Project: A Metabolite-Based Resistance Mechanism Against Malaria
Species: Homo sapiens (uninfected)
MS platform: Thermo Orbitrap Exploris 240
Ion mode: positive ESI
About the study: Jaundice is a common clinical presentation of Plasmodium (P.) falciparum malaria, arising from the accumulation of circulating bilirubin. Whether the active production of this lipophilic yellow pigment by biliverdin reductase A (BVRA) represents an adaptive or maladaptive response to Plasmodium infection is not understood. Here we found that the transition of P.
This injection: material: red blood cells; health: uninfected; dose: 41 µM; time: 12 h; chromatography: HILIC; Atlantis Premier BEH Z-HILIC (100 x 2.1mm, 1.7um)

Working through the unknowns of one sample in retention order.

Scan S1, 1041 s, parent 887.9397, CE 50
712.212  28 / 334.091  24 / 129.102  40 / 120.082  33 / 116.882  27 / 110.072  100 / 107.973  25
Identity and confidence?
Fragments with one fitting formula: 129.102 C6H13N2O+, 110.072 C5H8N3+. Commonly read as 110.072 (histidine immonium), though other structures fit. No formula scored well. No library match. The spectrum may be mixed.

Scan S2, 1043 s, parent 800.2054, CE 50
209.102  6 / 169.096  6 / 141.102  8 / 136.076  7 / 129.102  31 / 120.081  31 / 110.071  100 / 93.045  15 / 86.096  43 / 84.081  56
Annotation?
Fragments with one fitting formula: 141.102 C7H13N2O+, 136.076 C8H10NO+, 129.102 C6H13N2O+, 120.081 C8H10N+, 110.071 C5H8N3+, 93.045 C5H5N2+, 86.096 C5H12N+, 84.081 C5H10N+. Commonly read as 120.081 (phenylalanine immonium), 110.071 (histidine immonium), 86.096 (leucine or isoleucine immonium), though other structures fit. No formula scored well. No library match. The spectrum may be mixed.

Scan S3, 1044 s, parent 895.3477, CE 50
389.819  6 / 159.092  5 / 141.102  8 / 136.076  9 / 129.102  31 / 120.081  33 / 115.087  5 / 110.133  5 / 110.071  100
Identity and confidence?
Fragments with one fitting formula: 141.102 C7H13N2O+, 136.076 C8H10NO+, 129.102 C6H13N2O+, 120.081 C8H10N+, 115.087 C5H11N2O+, 110.071 C5H8N3+. Commonly read as 120.081 (phenylalanine immonium), 110.071 (histidine immonium), though other structures fit. No formula scored well. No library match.

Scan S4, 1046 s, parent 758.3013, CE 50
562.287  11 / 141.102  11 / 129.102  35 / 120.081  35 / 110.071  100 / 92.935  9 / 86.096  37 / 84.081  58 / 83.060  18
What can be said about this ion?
Fragments with one fitting formula: 141.102 C7H13N2O+, 129.102 C6H13N2O+, 120.081 C8H10N+, 110.071 C5H8N3+, 86.096 C5H12N+, 84.081 C5H10N+, 83.060 C4H7N2+. Commonly read as 120.081 (phenylalanine immonium), 110.071 (histidine immonium), 86.096 (leucine or isoleucine immonium), though other structures fit. No formula scored well. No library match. The spectrum may be mixed.

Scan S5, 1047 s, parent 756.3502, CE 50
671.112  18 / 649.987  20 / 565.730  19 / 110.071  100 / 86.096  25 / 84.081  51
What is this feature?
Fragments with one fitting formula: 110.071 C5H8N3+, 86.096 C5H12N+, 84.081 C5H10N+. Commonly read as 110.071 (histidine immonium), 86.096 (leucine or isoleucine immonium), 84.081 (lysine or pipecolate immonium), though other structures fit. No formula scored well. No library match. The spectrum may be mixed.

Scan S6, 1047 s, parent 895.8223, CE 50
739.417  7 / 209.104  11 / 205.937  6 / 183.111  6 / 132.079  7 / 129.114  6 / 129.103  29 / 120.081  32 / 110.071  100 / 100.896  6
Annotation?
Fragments with one fitting formula: 129.114 C5H13N4+, 110.071 C5H8N3+. Commonly read as 110.071 (histidine immonium), though other structures fit. No formula scored well. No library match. The spectrum may be mixed.

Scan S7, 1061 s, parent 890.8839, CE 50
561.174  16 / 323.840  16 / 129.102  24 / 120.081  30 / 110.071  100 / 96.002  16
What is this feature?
Fragments with one fitting formula: 129.102 C6H13N2O+, 120.081 C8H10N+, 110.071 C5H8N3+. Commonly read as 120.081 (phenylalanine immonium), 110.071 (histidine immonium), though other structures fit. No formula scored well. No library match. The spectrum may be mixed.
